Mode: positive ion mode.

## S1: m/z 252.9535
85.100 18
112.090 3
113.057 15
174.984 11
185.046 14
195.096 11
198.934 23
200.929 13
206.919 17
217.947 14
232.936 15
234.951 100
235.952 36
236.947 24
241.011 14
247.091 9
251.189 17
Likely inorganic or metal-containing ion. This scan alone may not settle the call. Elutes at 2.6 min.

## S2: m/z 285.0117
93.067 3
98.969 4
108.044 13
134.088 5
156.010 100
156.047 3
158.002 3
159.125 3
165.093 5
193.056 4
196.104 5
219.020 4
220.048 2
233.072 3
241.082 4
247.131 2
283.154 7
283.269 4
Ranked ion formulas (unconfirmed): C9H9N4O3S2+, score 0.11. Elutes at 2.7 min.

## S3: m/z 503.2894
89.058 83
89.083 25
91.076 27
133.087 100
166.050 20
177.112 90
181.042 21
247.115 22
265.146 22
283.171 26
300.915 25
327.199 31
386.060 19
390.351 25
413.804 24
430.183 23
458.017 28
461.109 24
Fragments with one fitting formula: 91.076 C4H11O2+, 89.058 C4H9O2+. Elutes at 2.8 min.

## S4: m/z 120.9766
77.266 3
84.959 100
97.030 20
Likely inorganic or metal-containing ion. This scan alone may not settle the call. Elutes at 3.1 min.

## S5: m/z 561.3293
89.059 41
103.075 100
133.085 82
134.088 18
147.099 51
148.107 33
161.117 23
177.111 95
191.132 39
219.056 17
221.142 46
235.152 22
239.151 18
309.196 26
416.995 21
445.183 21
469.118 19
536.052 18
Fragments with one fitting formula: 89.059 C4H9O2+. Elutes at 3.1 min.

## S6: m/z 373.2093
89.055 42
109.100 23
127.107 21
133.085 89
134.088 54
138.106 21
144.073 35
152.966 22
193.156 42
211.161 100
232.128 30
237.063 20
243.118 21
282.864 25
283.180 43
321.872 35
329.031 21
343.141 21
Ion formula probably C15H33O10+. This scan alone may not settle the call. Some main peaks are unassigned, so the spectrum may be mixed. Elutes at 3.1 min.

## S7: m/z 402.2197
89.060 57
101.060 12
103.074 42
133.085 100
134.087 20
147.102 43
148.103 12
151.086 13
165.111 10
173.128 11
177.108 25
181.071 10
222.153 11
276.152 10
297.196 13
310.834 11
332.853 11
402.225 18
Fragments with one fitting formula: 89.060 C4H9O2+. Elutes at 3.4 min.

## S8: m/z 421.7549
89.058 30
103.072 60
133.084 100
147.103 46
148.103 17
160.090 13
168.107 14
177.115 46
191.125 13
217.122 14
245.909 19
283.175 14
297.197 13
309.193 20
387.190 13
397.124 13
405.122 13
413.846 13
Fragments with one fitting formula: 89.058 C4H9O2+. Elutes at 3.5 min.

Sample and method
Organism or sample type: Homo sapiens
Instrument: maXis
Preparation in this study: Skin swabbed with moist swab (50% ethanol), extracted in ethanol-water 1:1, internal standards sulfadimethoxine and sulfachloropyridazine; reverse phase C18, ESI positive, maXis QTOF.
Run details: material: facial skin swab; clinical group: healthy; extract: ethanol-water 1:1; method: C18 reverse phase, ESI positive, maXis
Dataset: Shiseido skin samples
